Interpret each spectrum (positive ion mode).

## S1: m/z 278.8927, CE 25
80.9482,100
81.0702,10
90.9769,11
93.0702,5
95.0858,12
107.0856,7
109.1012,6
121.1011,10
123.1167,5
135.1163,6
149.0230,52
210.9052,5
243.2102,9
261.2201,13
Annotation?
No confident formula. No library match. The spectrum may be mixed. Observed at 352 s.

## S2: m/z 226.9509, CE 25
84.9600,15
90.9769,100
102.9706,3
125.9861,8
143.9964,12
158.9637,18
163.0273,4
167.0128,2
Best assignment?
Reads as inorganic or metal-containing ion. Confidence 0.80. The spectrum may be mixed. Observed at 353 s.

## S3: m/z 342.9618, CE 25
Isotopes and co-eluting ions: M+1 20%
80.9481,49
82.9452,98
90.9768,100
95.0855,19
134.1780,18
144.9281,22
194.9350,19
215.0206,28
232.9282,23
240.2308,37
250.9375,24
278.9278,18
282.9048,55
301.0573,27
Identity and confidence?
Reads as inorganic or metal-containing ion. Confidence 0.80. Observed at 354 s.

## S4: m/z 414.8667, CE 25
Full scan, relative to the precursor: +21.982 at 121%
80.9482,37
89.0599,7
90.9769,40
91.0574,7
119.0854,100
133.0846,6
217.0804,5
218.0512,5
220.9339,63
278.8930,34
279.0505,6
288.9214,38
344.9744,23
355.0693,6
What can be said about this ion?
Reads as inorganic or metal-containing ion. Confidence 0.80. Observed at 354 s.

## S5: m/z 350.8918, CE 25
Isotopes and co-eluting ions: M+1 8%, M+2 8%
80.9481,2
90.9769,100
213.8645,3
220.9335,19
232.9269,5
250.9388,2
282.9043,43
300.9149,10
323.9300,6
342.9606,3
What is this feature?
Reads as inorganic or metal-containing ion. Confidence 0.80. Observed at 355 s.

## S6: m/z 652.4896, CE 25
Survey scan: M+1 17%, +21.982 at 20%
80.9485,2
89.0601,3
90.9771,3
184.0729,100 C5H15NO4P+
288.9226,4
448.8274,2
652.4934,7 C34H71NO8P+ (precursor)
Annotation?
Best ion formula, uncertain: C34H71NO8P+. Class: Glycerophospholipids. Confidence 0.51. Observed at 355 s.

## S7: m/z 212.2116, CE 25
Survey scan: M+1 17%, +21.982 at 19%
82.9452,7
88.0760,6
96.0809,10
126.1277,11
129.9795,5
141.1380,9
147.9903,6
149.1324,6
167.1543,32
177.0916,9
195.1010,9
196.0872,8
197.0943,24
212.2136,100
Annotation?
Best ion formula, uncertain: C12H26N3+. This spectrum alone may not be enough to confirm it. Observed at 356 s.

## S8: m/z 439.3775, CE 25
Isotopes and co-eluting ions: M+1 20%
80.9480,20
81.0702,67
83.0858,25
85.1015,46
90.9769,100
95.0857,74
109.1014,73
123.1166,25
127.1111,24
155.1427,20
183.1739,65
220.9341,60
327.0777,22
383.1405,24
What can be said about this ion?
Small ions: 155.1427 C10H19O+, 123.1166 C9H15+, 109.1014 C8H13+, 95.0857 C7H11+, 85.1015 C6H13+, 83.0858 C6H11+, 81.0702 C6H9+. No confident formula. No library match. Observed at 358 s.

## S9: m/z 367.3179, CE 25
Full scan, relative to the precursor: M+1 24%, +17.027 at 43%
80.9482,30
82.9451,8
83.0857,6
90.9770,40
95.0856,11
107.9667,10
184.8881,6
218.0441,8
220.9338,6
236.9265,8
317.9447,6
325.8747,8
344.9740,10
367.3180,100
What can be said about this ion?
Small ions: 95.0856 C7H11+, 83.0857 C6H11+. No confident formula. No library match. Observed at 359 s.

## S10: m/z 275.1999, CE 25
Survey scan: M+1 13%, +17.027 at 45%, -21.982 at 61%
90.9769,18
93.0701,4 C7H9+
119.0853,4 C9H11+
121.1012,5 C9H13+
133.1008,6 C10H13+
145.1005,5 C11H13+
147.1160,6 C11H15+
149.0956,4 C10H13O+
159.1159,5 C12H15+
210.9496,4
215.1785,4
239.1794,4 C18H23+ (loss of 2 H2O)
257.1882,12
275.2005,100 C18H27O2+ (precursor)
Which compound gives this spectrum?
Composition C18H27O2+; not identified further. Confidence 1.00. Observed at 359 s.

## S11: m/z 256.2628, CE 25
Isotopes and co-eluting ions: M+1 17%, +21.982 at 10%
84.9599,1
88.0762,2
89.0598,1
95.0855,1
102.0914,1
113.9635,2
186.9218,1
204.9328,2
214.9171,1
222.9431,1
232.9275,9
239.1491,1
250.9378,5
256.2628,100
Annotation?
Best ion formula, uncertain: C16H34NO+. This spectrum alone may not be enough to confirm it. Observed at 360 s.

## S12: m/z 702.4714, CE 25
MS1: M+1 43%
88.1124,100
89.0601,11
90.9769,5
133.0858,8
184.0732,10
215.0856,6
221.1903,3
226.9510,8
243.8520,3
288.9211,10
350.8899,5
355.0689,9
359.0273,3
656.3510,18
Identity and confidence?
Small ions: 133.0858 C6H13O3+, 89.0601 C4H9O2+, 88.1124 C5H14N+. No confident formula. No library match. Observed at 361 s.

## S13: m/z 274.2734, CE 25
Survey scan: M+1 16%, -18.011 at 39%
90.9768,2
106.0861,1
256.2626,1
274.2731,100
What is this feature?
Composition C16H36NO2+; not identified further. Observed at 361 s.

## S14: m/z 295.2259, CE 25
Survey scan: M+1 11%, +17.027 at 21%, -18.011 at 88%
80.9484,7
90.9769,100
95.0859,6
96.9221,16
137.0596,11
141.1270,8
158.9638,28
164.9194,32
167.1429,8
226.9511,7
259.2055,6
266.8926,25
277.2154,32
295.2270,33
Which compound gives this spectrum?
Likely formula C18H30O3 ([M+H]+, ion C18H31O3+). Some main peaks are unassigned, so the spectrum may be mixed. Observed at 361 s.

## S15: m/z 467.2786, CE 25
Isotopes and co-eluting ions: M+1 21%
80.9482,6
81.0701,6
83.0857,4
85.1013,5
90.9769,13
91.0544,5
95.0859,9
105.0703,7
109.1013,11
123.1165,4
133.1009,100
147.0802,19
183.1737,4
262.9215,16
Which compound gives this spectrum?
Ranked ion formulas (unconfirmed): C29H39O5+ (score 0.61, explains 70%). Assuming C29H39O5+: assigned ions: 183.1737 C12H23O+, 147.0802 C10H11O+, 133.1009 C10H13+, 123.1165 C9H15+, 109.1013 C8H13+, 105.0703 C8H9+, 95.0859 C7H11+, 91.0544 C7H7+, 85.1013 C6H13+, 81.0701 C6H9+. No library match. Observed at 362 s.

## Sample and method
Species: Homo sapiens
Acquired on: ABI Sciex 6600 TripleTOF
Strain: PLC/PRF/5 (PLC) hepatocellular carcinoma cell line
Material: Cultured cells
Genotype: wild type
Run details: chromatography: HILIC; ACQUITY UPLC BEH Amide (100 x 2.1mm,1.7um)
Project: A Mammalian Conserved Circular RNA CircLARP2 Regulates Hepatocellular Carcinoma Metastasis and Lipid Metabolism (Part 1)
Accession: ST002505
